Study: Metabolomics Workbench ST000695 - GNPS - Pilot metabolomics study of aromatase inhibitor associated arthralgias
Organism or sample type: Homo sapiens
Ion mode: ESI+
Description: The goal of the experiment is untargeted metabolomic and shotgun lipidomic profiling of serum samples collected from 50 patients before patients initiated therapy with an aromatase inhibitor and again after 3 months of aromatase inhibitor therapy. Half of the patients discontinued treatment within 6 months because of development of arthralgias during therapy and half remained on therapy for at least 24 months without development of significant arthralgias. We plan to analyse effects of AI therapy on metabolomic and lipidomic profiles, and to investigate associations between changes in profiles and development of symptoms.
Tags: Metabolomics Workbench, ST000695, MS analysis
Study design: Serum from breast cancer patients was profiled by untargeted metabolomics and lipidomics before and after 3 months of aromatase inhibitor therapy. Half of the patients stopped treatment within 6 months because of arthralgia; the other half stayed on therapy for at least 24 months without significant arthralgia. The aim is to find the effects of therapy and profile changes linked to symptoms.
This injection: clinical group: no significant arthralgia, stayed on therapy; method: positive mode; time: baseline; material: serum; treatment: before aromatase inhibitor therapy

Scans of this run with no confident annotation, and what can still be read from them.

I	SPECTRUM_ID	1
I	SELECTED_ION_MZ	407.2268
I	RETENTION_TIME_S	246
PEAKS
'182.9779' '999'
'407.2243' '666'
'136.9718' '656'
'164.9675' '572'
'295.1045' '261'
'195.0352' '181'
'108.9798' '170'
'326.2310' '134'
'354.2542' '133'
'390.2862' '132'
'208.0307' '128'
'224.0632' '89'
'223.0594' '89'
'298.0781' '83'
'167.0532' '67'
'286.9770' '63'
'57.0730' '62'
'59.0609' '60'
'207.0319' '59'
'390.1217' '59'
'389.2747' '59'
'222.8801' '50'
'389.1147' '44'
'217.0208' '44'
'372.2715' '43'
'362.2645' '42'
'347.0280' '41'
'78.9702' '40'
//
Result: Main product ions: 295.1045 C12H23O4S2+, 182.9779 C4H7O4S2+, 164.9675 C4H5O3S2+, 136.9718 C3H5O2S2+. Likely formula C20H38O4S2 ([M+H]+, ion C20H39O4S2+).
Ranked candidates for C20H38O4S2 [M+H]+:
- CCCCC(CC)COC(=O)CSSCC(=O)OCC(CC)CCCC (0.36)
- CCCCC(C)CCOC(=O)CSSCC(=O)OCCC(C)CCCC (0.05)
- CC(C)CCC(C)COC(=O)CSSCC(=O)OCC(C)CCC(C)C (0.05)
- octyl 2-[(2-octoxy-2-oxoethyl)disulfanyl]acetate, CCCCCCCCOC(=O)CSSCC(=O)OCCCCCCCC (0.04)
- CCCC(C)C(C)COC(=O)CSSCC(=O)OCC(C)C(C)CCC (0.04)
- something else (0.46)

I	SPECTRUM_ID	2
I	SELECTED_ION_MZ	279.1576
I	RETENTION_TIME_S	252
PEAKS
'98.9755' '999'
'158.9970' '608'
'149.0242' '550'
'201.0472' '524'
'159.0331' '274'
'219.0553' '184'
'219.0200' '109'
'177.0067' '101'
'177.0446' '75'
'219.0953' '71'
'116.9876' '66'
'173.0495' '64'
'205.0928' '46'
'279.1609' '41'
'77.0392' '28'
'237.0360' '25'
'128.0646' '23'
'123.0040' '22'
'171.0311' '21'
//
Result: Ion formula probably C16H23O4+. May be an in-source fragment. Some main peaks are unassigned, so the spectrum may be mixed.

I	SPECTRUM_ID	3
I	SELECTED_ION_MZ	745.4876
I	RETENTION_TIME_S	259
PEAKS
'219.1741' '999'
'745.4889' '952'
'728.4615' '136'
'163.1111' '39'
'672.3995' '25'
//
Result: Tentatively CC(C)(C)c1cc(Cn2c(=O)n(Cc3cc(C(C)(C)C)c(O)c(C(C)(C)C)c3)c(=O)n(Cc3cc(C(C)(C)C)c(O)c(C(C)(C)C)c3)c2=O)ccc1O (C44H61N3O6, [M+NH4]+). Class: Benzene and substituted derivatives.
Ranked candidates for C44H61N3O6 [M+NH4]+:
- CC(C)(C)c1cc(Cn2c(=O)n(Cc3cc(C(C)(C)C)c(O)c(C(C)(C)C)c3)c(=O)n(Cc3cc(C(C)(C)C)c(O)c(C(C)(C)C)c3)c2=O)ccc1O (0.67)
- something else (0.33)

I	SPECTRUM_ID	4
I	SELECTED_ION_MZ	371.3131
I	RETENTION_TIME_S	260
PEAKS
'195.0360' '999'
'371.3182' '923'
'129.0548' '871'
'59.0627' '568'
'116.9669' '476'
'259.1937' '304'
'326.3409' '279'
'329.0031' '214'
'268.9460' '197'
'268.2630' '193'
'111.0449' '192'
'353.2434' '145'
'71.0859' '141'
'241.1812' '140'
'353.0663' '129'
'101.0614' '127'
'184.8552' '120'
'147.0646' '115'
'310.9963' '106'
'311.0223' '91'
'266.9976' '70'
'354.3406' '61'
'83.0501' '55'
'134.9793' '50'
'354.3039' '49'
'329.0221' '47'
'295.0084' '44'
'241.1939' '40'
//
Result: The ion is C22H43O4+. This scan alone may not settle the call.

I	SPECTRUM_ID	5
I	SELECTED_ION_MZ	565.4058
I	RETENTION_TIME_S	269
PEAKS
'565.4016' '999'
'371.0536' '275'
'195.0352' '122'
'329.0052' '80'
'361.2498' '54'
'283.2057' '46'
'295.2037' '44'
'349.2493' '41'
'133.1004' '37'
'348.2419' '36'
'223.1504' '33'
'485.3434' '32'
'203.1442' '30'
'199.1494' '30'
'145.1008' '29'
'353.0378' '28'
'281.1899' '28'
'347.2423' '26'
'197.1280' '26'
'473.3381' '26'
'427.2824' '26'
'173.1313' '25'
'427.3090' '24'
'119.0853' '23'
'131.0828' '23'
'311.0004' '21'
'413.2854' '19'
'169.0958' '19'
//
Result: Ion formula probably C40H53O2+.

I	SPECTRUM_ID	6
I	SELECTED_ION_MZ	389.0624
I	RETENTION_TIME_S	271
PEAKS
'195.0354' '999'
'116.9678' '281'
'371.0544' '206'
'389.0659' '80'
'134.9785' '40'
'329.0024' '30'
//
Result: Possibly a dimer of the ion at 195.0354. Precursor loses H2O to 371.0544.

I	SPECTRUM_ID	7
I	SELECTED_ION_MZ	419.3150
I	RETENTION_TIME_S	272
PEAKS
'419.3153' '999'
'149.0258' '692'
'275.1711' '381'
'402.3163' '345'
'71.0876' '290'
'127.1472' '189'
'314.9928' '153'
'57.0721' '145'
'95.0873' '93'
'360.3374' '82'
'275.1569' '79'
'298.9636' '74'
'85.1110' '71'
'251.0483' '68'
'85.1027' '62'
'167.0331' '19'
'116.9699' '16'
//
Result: The ion is C26H43O4+.

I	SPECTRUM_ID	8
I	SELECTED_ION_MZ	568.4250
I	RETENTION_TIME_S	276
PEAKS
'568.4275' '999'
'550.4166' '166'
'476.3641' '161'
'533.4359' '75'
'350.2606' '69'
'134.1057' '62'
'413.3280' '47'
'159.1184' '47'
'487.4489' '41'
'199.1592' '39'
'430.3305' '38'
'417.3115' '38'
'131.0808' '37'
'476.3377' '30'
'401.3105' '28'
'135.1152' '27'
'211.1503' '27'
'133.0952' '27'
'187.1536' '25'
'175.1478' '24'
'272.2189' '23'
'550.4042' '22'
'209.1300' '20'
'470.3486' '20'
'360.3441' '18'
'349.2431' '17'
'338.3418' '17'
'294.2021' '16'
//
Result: Precursor loses H2O to 550.4166. Small ions: 131.0808 C5H11N2O2+.

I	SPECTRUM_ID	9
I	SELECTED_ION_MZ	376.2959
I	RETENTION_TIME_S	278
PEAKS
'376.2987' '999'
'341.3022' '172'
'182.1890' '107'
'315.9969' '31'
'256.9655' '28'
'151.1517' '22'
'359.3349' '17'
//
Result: Ion formula probably C22H43KNO+. Another ion of the same compound would help confirm this.

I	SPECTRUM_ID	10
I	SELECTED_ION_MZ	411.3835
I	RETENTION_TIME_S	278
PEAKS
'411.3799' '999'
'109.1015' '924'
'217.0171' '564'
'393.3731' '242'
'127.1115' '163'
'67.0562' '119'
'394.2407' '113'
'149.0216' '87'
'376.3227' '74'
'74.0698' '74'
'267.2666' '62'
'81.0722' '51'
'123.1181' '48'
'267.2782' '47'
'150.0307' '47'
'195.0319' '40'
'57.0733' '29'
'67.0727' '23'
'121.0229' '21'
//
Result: Fragments: 393.3731 C26H49O2+, 267.2666 C18H35O+, 127.1115 C8H15O+, 109.1015 C8H13+. Ion formula probably C26H51O3+.

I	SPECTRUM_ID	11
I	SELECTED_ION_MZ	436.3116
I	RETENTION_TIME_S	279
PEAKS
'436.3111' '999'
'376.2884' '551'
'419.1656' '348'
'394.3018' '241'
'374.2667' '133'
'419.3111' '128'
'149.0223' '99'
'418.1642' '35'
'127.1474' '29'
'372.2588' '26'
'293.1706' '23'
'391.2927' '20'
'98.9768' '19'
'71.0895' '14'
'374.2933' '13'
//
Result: Precursor loses C2H2O to 394.3018. Small ions: 127.1474 C9H19+.

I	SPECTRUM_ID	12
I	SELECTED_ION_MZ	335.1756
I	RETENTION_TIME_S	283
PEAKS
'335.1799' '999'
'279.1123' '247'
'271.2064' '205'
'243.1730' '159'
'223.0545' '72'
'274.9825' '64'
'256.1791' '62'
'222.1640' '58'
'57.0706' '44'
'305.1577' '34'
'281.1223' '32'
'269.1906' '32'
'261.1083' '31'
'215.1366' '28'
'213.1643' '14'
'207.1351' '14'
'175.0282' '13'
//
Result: Ion formula probably C19H28O3P+. May be an in-source fragment.

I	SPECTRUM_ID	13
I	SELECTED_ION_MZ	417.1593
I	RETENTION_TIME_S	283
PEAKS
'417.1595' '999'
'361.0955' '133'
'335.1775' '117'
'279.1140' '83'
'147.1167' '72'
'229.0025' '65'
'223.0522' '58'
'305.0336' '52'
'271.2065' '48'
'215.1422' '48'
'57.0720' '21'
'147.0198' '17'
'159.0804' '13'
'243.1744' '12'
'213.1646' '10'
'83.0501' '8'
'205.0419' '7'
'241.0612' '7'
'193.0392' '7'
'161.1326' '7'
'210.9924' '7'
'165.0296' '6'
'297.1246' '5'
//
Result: Likely CC(C)(C)c1ccc(OP2OCC3(COP(O)OC3)CO2)c(C(C)(C)C)c1 (C19H30O6P2, [M+H]+). Class: Benzene and substituted derivatives.
Ranked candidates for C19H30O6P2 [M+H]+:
- CC(C)(C)c1ccc(OP2OCC3(COP(O)OC3)CO2)c(C(C)(C)C)c1 (0.79)
- something else (0.21)

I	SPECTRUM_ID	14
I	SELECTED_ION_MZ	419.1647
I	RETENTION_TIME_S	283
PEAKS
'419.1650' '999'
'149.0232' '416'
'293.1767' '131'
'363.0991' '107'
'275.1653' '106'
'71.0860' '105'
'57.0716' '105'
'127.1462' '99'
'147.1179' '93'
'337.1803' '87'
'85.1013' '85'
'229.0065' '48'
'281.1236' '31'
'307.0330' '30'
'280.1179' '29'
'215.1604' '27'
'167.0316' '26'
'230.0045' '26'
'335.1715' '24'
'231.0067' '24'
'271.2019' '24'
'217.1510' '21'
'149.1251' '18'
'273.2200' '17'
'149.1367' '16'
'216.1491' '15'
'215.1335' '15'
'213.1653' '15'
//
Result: Small ions: 147.1179 C11H15+, 85.1013 C6H13+, 71.0860 C5H11+.

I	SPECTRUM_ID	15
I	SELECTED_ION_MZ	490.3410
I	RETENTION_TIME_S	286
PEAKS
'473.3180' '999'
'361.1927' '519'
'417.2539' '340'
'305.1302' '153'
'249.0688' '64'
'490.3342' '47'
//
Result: Peaks explained: 473.3180 C29H46O3P+, 417.2539 C25H38O3P+, 361.1927 C21H30O3P+, 305.1302 C17H22O3P+. Ion formula probably C29H49NO3P+. Class: Benzene and substituted derivatives.
Ranked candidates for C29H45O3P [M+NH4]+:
- bis(2,4-ditert-butylphenyl) methyl phosphite, COP(Oc1ccc(C(C)(C)C)cc1C(C)(C)C)Oc1ccc(C(C)(C)C)cc1C(C)(C)C (0.30)
- CC(C)(C)c1ccc(OP(C)(=O)Oc2ccc(C(C)(C)C)cc2C(C)(C)C)c(C(C)(C)C)c1 (0.11)
- something else (0.59)

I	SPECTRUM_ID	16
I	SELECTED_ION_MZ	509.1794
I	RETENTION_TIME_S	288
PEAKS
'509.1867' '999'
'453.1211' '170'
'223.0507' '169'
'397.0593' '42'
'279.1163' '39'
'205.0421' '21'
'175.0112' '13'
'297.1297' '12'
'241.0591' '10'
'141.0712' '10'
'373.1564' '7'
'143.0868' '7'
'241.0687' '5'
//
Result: Reads as metal adduct ion.

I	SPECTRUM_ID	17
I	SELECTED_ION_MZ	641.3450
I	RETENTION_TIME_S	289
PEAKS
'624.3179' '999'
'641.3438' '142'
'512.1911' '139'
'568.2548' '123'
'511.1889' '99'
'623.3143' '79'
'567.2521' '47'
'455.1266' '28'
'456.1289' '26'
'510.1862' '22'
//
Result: Candidate ion formulas, none certain: C39H46N4NaO3+ 0.17. Precursor loses NH3 to 624.3179.

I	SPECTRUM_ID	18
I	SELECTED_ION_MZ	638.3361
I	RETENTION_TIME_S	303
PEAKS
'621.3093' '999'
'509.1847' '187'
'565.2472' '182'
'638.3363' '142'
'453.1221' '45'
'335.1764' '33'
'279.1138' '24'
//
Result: Peaks explained: 621.3093 C33H51O7P2+, 509.1847 C25H35O7P2+. Ion formula probably C33H54NO7P2+.
Ranked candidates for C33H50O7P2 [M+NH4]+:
- CC(C)(C)c1ccc(OP2OCC3(CO2)COP(=O)(Oc2ccc(C(C)(C)C)cc2C(C)(C)C)OC3)c(C(C)(C)C)c1 (0.39)
- something else (0.61)

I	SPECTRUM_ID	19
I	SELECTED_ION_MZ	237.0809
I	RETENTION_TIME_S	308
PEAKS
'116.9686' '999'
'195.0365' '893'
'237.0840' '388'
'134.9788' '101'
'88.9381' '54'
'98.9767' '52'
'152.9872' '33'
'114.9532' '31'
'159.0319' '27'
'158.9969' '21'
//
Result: Likely calcium adduct ion: CaC8H21O3S+.
